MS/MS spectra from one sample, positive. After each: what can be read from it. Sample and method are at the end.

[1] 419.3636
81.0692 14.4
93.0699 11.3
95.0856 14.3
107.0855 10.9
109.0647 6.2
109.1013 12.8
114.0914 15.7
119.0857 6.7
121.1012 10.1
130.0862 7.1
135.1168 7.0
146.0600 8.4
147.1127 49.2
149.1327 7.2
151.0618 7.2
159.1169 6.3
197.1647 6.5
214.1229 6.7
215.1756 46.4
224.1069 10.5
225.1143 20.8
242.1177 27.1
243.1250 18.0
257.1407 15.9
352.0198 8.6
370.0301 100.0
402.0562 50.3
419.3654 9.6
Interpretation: Best ion formula, uncertain: C26H47N2O2+. This scan alone may not settle the call. Eluted at 578 s.

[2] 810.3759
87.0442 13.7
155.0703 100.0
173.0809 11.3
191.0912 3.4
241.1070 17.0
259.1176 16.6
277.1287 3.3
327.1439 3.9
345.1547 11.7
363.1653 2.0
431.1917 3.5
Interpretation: Likely CC(O)CC(=O)OC(C)CC(=O)OC(C)CC(=O)OC(C)CC(=O)OC(C)CC(=O)OC(C)CC(=O)OC(C)CC(=O)OC(C)CC(=O)OC(C)CC(=O)O (C36H56O19, [M+NH4]+). Class: Carboxylic acids and derivatives. Estimated probability 0.75. Eluted at 580 s.
Peaks: 345.1547 C16H25O8+ | 259.1176 C12H19O6+ | 241.1070 C12H17O5+ | 173.0809 C8H13O4+ | 155.0703 C8H11O3+ | 87.0442 C4H7O2+
Possible structures for C36H56O19 [M+NH4]+ (probability): CC(O)CC(=O)OC(C)CC(=O)OC(C)CC(=O)OC(C)CC(=O)OC(C)CC(=O)OC(C)CC(=O)OC(C)CC(=O)OC(C)CC(=O)OC(C)CC(=O)O, p=0.75 | other, p=0.25

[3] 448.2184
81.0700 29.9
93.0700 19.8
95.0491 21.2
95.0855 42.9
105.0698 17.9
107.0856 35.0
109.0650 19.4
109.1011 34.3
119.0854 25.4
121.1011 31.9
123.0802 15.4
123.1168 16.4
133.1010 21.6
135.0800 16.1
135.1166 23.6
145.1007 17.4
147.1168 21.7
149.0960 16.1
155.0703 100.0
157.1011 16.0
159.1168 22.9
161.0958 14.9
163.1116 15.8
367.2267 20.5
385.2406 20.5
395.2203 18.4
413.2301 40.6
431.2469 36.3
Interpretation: Tentatively CC1CC(=O)OC(C)CC(=O)OC(C)CC(=O)OC(C)CC(=O)OC(C)CC(=O)O1 or a related isomer (C20H30O10, [M+NH4]+). This scan alone may not settle the call. Estimated probability 0.50. Eluted at 580 s.
Peaks: 163.1116 C11H15O+ | 161.0958 C11H13O+ | 159.1168 C12H15+ | 157.1011 C12H13+ | 155.0703 C8H11O3+ | 149.0960 C10H13O+ | 147.1168 C11H15+ | 145.1007 C11H13+ | 135.1166 C10H15+ | 135.0800 C9H11O+ | 123.1168 C9H15+ | 119.0854 C9H11+ | 109.1011 C8H13+ | 109.0650 C7H9O+ | 107.0856 C8H11+ | 105.0698 C8H9+ | 95.0855 C7H11+ | 95.0491 C6H7O+ | 93.0700 C7H9+ | 81.0700 C6H9+
Possible structures for C20H30O10 [M+NH4]+ (probability): CC1CC(=O)OC(C)CC(=O)OC(C)CC(=O)OC(C)CC(=O)OC(C)CC(=O)O1, p=0.37 | other, p=0.63

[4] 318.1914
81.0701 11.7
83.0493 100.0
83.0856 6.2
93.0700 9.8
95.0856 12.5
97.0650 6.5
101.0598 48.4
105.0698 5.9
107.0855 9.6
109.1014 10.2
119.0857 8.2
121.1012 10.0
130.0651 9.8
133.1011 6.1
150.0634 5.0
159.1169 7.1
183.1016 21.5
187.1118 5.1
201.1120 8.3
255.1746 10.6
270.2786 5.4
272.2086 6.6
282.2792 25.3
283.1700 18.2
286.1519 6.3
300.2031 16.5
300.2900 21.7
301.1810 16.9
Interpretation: Ion C15H28NO6+, likely [M+NH4]+ of C15H24O6; structure open. Estimated probability 0.70. Eluted at 582 s.
Peaks: 201.1120 C10H17O4+ | 187.1118 C13H15O+ | 183.1016 C10H15O3+ | 159.1169 C12H15+ | 119.0857 C9H11+ | 109.1014 C8H13+ | 107.0855 C8H11+ | 105.0698 C8H9+ | 101.0598 C5H9O2+ | 97.0650 C6H9O+ | 95.0856 C7H11+ | 93.0700 C7H9+ | 83.0856 C6H11+ | 83.0493 C5H7O+ | 81.0701 C6H9+

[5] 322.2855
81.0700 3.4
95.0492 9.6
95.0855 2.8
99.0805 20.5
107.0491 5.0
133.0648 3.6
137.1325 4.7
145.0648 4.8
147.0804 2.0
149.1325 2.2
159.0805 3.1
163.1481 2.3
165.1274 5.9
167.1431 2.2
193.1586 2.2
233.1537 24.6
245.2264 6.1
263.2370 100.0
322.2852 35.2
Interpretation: Ion formula C19H36N3O+; adduct and structure open. This scan alone may not settle the call. Estimated probability 0.93. Eluted at 588 s.
Peaks: 322.2852 C19H36N3O+ precursor | 263.2370 C18H31O+ loss of CH5N3 | 245.2264 C18H29+ loss of CH7N3O | 165.1274 C11H17O+ | 145.0648 C10H9O+ | 137.1325 C10H17+ | 107.0491 C7H7O+ | 99.0805 C6H11O+ | 95.0492 C6H7O+

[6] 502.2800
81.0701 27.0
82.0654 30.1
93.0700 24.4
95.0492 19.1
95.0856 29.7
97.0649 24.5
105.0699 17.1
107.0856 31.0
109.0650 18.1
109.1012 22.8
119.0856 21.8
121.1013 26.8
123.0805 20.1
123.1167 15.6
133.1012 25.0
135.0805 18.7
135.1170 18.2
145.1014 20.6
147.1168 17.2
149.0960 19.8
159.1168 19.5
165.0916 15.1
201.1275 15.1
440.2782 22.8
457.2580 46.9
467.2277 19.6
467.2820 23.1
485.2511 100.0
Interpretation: Best ion formula, uncertain: C28H40NO7+. This scan alone may not settle the call. Estimated probability 0.79. Eluted at 589 s.
Peaks: 457.2580 C27H37O6+ loss of CH3NO | 440.2782 C27H38NO4+ loss of CH2O3 | 201.1275 C14H17O+ | 165.0916 C10H13O2+ | 159.1168 C12H15+ | 149.0960 C10H13O+ | 147.1168 C11H15+ | 145.1014 C11H13+ | 135.1170 C10H15+ | 135.0805 C9H11O+ | 123.1167 C9H15+ | 119.0856 C9H11+ | 109.1012 C8H13+ | 109.0650 C7H9O+ | 107.0856 C8H11+ | 105.0699 C8H9+ | 97.0649 C6H9O+ | 95.0856 C7H11+ | 95.0492 C6H7O+ | 93.0700 C7H9+ | 82.0654 C5H8N+ | 81.0701 C6H9+

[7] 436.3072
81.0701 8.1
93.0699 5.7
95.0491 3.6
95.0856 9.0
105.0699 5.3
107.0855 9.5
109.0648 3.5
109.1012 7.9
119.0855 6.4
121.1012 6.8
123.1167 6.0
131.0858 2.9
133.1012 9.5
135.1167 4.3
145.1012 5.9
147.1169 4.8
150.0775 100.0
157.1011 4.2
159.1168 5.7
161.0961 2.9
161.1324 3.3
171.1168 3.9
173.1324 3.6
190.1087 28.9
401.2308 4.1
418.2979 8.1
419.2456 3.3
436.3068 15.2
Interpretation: Ion C26H38N5O+, likely [M]+ of C26H38N5O; structure open. Estimated probability 0.79. Eluted at 590 s.
Peaks: 436.3068 C26H38N5O+ precursor | 418.2979 C26H36N5+ loss of H2O | 190.1087 C9H12N5+ | 159.1168 C12H15+ | 157.1011 C12H13+ | 150.0775 C6H8N5+ | 147.1169 C11H15+ | 145.1012 C11H13+ | 135.1167 C10H15+ | 123.1167 C9H15+ | 119.0855 C9H11+ | 109.1012 C8H13+ | 107.0855 C8H11+ | 105.0699 C8H9+ | 95.0856 C7H11+ | 93.0699 C7H9+ | 81.0701 C6H9+

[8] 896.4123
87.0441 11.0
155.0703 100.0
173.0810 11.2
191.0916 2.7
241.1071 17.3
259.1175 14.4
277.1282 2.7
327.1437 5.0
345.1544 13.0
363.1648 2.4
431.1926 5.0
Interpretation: Likely CC(O)CC(=O)OC(C)CC(=O)OC(C)CC(=O)OC(C)CC(=O)OC(C)CC(=O)OC(C)CC(=O)OC(C)CC(=O)OC(C)CC(=O)OC(C)CC(=O)OC(C)CC(=O)O (C40H62O21, [M+NH4]+). Estimated probability 0.71. Eluted at 591 s.
Peaks: 431.1926 C20H31O10+ | 345.1544 C16H25O8+ | 327.1437 C16H23O7+ | 259.1175 C12H19O6+ | 241.1071 C12H17O5+ | 173.0810 C8H13O4+ | 155.0703 C8H11O3+ | 87.0441 C4H7O2+
Possible structures for C40H62O21 [M+NH4]+ (probability): CC(O)CC(=O)OC(C)CC(=O)OC(C)CC(=O)OC(C)CC(=O)OC(C)CC(=O)OC(C)CC(=O)OC(C)CC(=O)OC(C)CC(=O)OC(C)CC(=O)OC(C)CC(=O)O, p=0.71 | other, p=0.29

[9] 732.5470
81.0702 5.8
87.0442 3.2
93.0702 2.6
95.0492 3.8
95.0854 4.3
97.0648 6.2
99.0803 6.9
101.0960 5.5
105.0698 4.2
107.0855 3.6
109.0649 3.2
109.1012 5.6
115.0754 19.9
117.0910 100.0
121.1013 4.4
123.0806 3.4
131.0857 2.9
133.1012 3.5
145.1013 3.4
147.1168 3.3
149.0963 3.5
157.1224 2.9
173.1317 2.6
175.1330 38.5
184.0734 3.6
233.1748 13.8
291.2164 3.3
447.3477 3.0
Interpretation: Tentatively PPG (12), CC(O)COC(C)COC(C)COC(C)COC(C)COC(C)COC(C)COC(C)COC(C)COC(C)COC(C)COC(C)CO (C36H74O13, [M+NH4]+). Estimated probability 0.67. Eluted at 593 s.
Peaks: 233.1748 C12H25O4+ | 175.1330 C9H19O3+ | 117.0910 C6H13O2+ | 115.0754 C6H11O2+ | 109.1012 C8H13+ | 105.0698 C8H9+ | 101.0960 C6H13O+ | 99.0803 C6H11O+ | 97.0648 C6H9O+ | 95.0854 C7H11+ | 81.0702 C6H9+
Possible structures for C36H74O13 [M+NH4]+ (probability): PPG (12), CC(O)COC(C)COC(C)COC(C)COC(C)COC(C)COC(C)COC(C)COC(C)COC(C)COC(C)COC(C)CO, p=0.67 | OCCCOCCCOCCCOCCCOCCCOCCCOCCCOCCCOCCCOCCCOCCCOCCCO, p=0.05 | other, p=0.28

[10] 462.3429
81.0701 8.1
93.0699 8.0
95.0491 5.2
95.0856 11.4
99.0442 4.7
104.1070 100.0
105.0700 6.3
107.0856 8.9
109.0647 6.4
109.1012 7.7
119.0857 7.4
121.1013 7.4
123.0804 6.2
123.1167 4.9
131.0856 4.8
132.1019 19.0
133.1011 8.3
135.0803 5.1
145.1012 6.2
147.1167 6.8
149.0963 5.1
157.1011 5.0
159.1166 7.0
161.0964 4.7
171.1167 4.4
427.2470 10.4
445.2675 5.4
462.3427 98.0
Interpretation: Tentatively LDGCC 14:0, CCCCCCCCCCCCCC(=O)OCC(O)COC(OCC[N+](C)(C)C)C(=O)[O-] or a related isomer (C24H47NO7, [M+H]+). Estimated probability 0.63. Eluted at 593 s.
Peaks: 462.3427 C24H48NO7+ precursor | 171.1167 C13H15+ | 161.0964 C11H13O+ | 159.1166 C12H15+ | 157.1011 C12H13+ | 149.0963 C10H13O+ | 147.1167 C11H15+ | 145.1012 C11H13+ | 135.0803 C9H11O+ | 132.1019 C6H14NO2+ | 131.0856 C10H11+ | 123.1167 C9H15+ | 119.0857 C9H11+ | 109.1012 C8H13+ | 109.0647 C7H9O+ | 107.0856 C8H11+ | 105.0700 C8H9+ | 104.1070 C5H14NO+ | 99.0442 C5H7O2+ | 95.0856 C7H11+ | 95.0491 C6H7O+ | 93.0699 C7H9+ | 81.0701 C6H9+
Possible structures for C24H47NO7 [M+H]+ (probability): LDGCC 14:0, CCCCCCCCCCCCCC(=O)OCC(O)COC(OCC[N+](C)(C)C)C(=O)[O-], p=0.42 | other, p=0.58

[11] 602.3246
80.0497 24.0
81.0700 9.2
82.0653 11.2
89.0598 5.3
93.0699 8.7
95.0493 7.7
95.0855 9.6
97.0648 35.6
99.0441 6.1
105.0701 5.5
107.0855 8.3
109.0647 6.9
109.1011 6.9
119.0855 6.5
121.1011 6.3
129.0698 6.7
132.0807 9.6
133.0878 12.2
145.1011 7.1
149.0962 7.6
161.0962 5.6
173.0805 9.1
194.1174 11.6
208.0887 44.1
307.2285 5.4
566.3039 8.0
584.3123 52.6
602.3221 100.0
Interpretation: Neutral losses: H2O to 584.3123, 2 H2O to 566.3039. Tentative formulas, best first: C33H49NO7P+ 0.74. Top candidate: [M+H]+ of C33H48NO7P. If C33H49NO7P+: main product ions: 584.3123 C33H47NO6P+, 566.3039 C33H45NO5P+, 194.1174 C11H16NO2+, 173.0805 C8H13O4+, 161.0962 C11H13O+, 149.0962 C10H13O+, 145.1011 C11H13+, 132.0807 C9H10N+, 129.0698 C10H9+, 119.0855 C9H11+, 109.1011 C8H13+, 109.0647 C7H9O+, 107.0855 C8H11+, 105.0701 C8H9+, 99.0441 C5H7O2+, 97.0648 C6H9O+, 95.0855 C7H11+, 95.0493 C6H7O+, 93.0699 C7H9+, 82.0653 C5H8N+, 81.0700 C6H9+, 80.0497 C5H6N+. Eluted at 598 s.

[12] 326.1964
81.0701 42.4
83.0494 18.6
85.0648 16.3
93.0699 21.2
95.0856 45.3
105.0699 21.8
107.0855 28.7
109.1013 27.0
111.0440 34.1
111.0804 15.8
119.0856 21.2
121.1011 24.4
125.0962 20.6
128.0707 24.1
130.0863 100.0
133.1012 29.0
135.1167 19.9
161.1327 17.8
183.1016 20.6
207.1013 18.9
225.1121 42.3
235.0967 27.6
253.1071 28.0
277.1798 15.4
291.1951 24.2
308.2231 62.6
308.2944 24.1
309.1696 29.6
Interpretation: Best ion formula, uncertain: C17H28NO5+. Estimated probability 0.89. Eluted at 599 s.
Peaks: 309.1696 C17H25O5+ loss of NH3 | 253.1071 C13H17O5+ loss of C4H11N | 225.1121 C12H17O4+ | 207.1013 C12H15O3+ | 183.1016 C10H15O3+ | 161.1327 C12H17+ | 135.1167 C10H15+ | 130.0863 C6H12NO2+ | 128.0707 C6H10NO2+ | 125.0962 C8H13O+ | 119.0856 C9H11+ | 111.0804 C7H11O+ | 111.0440 C6H7O2+ | 109.1013 C8H13+ | 107.0855 C8H11+ | 105.0699 C8H9+ | 95.0856 C7H11+ | 93.0699 C7H9+ | 85.0648 C5H9O+ | 83.0494 C5H7O+ | 81.0701 C6H9+

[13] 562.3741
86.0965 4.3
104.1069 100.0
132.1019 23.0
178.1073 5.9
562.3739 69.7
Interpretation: Tentatively LDGCC 22:6, CCC=CCC=CCC=CCC=CCC=CCC=CCCC(=O)OCC(O)COC(OCC[N+](C)(C)C)C(=O)[O-] or a related isomer (C32H51NO7, [M+H]+). Estimated probability 0.66. Eluted at 600 s.
Peaks: 562.3739 C32H52NO7+ precursor | 178.1073 C7H16NO4+ | 132.1019 C6H14NO2+ | 104.1069 C5H14NO+ | 86.0965 C5H12N+
Possible structures for C32H51NO7 [M+H]+ (probability): LDGCC 22:6, CCC=CCC=CCC=CCC=CCC=CCC=CCCC(=O)OCC(O)COC(OCC[N+](C)(C)C)C(=O)[O-], p=0.66 | CCC=CCC=CCC=CCC=CCC=CCC=CCCC(=O)OC(CO)COC(OCC[N+](C)(C)C)C(=O)[O-] (in silico), p=0.03 | other, p=0.31

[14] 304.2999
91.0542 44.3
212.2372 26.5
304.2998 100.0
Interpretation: [M]+ of C21H38N: Benzododecinium, CCCCCCCCCCCC[N+](C)(C)Cc1ccccc1, or an isomer much like it. Class: Benzene and substituted derivatives. Estimated probability 0.97. Eluted at 605 s.
Peaks: 304.2998 C21H38N+ precursor | 212.2372 C14H30N+ loss of C7H8 | 91.0542 C7H7+
Possible structures for C21H38N [M]+ (probability): Benzododecinium, CCCCCCCCCCCC[N+](C)(C)Cc1ccccc1, p=0.97 | other, p=0.03

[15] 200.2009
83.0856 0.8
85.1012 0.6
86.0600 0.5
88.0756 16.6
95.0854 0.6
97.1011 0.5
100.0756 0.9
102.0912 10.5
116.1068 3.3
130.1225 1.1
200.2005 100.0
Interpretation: [M+H]+ of C12H25NO; probably Dodecanamide, CCCCCCCCCCCC(N)=O or a near isomer. Estimated probability 0.82. Eluted at 606 s.
Peaks: 200.2005 C12H26NO+ precursor | 130.1225 C7H16NO+ loss of C5H10 | 116.1068 C6H14NO+ loss of C6H12 | 102.0912 C5H12NO+ loss of C7H14 | 100.0756 C5H10NO+ | 88.0756 C4H10NO+ | 83.0856 C6H11+
Possible structures for C12H25NO [M+H]+ (probability): Dodecanamide, CCCCCCCCCCCC(N)=O, p=0.82 | other, p=0.18

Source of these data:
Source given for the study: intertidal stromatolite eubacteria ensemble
Instrument: Q Exactive
Study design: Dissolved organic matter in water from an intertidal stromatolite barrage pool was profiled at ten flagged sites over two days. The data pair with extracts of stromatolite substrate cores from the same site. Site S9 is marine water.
Material: pool water (dissolved organic matter)
Method: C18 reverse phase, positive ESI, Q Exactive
Setting: stromatolite barrage pool
Extract: methanol (100%)
Site: S6
Dataset: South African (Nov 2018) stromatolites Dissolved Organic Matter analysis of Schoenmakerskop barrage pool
